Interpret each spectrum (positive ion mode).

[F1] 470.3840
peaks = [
    (60.045, 57.8, "C2H6NO+"),
    (67.055, 1.7),
    (74.061, 1.8),
    (81.070, 3.4, "C6H9+"),
    (83.086, 2.9, "C6H11+"),
    (95.086, 3.6, "C7H11+"),
    (97.101, 2.0),
    (107.086, 1.5),
    (109.101, 2.2),
    (121.101, 1.8),
    (123.117, 1.9),
    (198.149, 4.5, "C11H20NO2+"),
    (214.144, 1.6),
    (216.159, 66.8, "C11H22NO3+"),
    (250.252, 1.5),
    (262.251, 1.9),
    (268.263, 1.8),
    (280.263, 28.5, "C18H34NO+"),
    (298.239, 1.8),
    (298.273, 36.7, "C18H36NO2+"),
    (452.373, 7.5, "C27H50NO4+ (H2O lost)"),
    (470.383, 100.0, "C27H52NO5+ (precursor)")
]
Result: Tentatively the lipid Cer 27:2;O4 (C27H51NO5, [M+H]+). Estimated probability 0.58. It comes off at 7.3 min.

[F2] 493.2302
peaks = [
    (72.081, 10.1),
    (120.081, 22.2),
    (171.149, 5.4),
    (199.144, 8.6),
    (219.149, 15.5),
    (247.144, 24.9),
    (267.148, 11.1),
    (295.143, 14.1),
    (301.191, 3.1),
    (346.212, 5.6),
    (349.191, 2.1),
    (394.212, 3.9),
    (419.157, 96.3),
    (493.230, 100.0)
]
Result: Fragments with one fitting formula: 120.081 C8H10N+, 72.081 C4H10N+. Candidate ion formulas, none certain: C21H38N2O9P+ 0.12. It comes off at 7.7 min.

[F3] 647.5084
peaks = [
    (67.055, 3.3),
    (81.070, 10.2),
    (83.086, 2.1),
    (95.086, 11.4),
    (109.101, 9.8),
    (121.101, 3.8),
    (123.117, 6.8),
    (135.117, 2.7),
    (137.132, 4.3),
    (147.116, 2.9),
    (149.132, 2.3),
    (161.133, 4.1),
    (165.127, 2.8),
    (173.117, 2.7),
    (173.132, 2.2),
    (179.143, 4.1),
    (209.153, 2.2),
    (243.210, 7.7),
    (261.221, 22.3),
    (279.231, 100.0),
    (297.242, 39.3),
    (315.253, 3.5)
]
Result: Candidate ion formulas, none certain: C36H71O9+ 0.75. If right, neutral C36H70O9, [M+H]+. Assuming C36H71O9+: fragments: 297.242 C18H33O3+, 279.231 C18H31O2+, 261.221 C18H29O+, 179.143 C12H19O+, 161.133 C12H17+, 137.132 C10H17+, 123.117 C9H15+, 109.101 C8H13+, 95.086 C7H11+, 81.070 C6H9+. It comes off at 7.5 min.

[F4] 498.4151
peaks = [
    (60.045, 39.8, "C2H6NO+"),
    (81.070, 4.0, "C6H9+"),
    (98.851, 3.5),
    (104.107, 3.9, "C5H14NO+"),
    (122.110, 3.9),
    (198.004, 3.7),
    (226.180, 8.2),
    (232.934, 3.6),
    (244.190, 83.2, "C13H26NO3+"),
    (257.834, 3.4),
    (267.906, 4.1),
    (280.264, 11.6, "C18H34NO+"),
    (289.980, 3.8),
    (298.274, 16.0, "C18H36NO2+"),
    (337.666, 5.4),
    (412.299, 3.7),
    (480.402, 7.6),
    (498.414, 100.0, "C29H56NO5+ (precursor)")
]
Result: Ion formula probably C29H56NO5+. Estimated probability 0.79. It comes off at 7.4 min.
Structure candidates for C29H57NO6 [M+H-H2O]+, most likely first: CCCCCCCCCCCCCCC(O)C(O)C(CO)NC(=O)CCCCCCCCC(=O)OC: 22%; something else: 78%

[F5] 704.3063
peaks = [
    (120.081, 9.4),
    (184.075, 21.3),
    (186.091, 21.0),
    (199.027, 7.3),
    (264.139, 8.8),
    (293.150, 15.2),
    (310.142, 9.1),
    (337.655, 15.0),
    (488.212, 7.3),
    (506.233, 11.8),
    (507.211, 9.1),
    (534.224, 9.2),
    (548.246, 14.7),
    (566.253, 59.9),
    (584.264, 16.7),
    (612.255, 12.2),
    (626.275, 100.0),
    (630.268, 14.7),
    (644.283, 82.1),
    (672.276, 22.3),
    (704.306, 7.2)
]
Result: Fragments with one fitting formula: 120.081 C8H10N+. It comes off at 7.4 min.

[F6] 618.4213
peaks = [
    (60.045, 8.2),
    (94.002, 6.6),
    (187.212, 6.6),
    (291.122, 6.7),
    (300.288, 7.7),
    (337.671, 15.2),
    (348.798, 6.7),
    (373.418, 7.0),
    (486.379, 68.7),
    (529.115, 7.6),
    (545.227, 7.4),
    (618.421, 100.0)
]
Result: Mass differences fit C5H8O4 to 486.379. Fragments with one fitting formula: 60.045 C2H6NO+. It comes off at 7.2 min.

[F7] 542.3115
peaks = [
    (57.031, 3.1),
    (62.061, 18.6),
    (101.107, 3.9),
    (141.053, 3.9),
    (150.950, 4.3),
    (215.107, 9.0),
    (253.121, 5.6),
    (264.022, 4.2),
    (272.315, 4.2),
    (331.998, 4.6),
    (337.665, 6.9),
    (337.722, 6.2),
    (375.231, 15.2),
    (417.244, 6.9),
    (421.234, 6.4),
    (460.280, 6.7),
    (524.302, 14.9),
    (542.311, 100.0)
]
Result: Ion formula probably C31H44NO7+. Another ion of the same compound would help confirm this. It comes off at 7.2 min.

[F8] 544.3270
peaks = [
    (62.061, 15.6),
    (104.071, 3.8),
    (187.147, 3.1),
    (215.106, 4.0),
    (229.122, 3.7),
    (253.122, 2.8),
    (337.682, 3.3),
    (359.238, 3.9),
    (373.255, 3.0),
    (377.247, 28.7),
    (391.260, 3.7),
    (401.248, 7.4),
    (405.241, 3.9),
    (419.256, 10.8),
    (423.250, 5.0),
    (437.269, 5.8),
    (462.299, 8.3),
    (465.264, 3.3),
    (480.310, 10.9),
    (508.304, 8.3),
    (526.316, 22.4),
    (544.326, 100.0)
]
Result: Mass differences fit H2O to 526.316. Fragments with one fitting formula: 104.071 C4H10NO2+, 62.061 C2H8NO+. Candidate ion formulas, none certain: C29H47NNaO7+ 0.15. It comes off at 7.3 min.

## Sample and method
Organism: Aucuba japonica
Acquired on: Orbitrap Fusion
Run details: material: stem; setting: botanical garden, adult live plants
Study: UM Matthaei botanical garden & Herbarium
